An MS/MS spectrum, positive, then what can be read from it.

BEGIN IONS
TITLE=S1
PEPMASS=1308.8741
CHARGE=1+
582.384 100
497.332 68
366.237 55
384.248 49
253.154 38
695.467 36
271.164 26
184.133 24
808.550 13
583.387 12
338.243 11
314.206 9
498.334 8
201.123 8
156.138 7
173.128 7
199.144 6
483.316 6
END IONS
Small ions: 173.128 C8H17N2O2+, 156.138 C9H18NO+. No formula scored well. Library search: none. RT 8.8 min.

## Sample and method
Sample origin: Alternaria
MS platform: Q Exactive
Method: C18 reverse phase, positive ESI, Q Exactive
Time: 3 weeks
Material: fungal culture extract
Extract: ethyl acetate
Data set: Chemical and Genetic Fungal Diversity
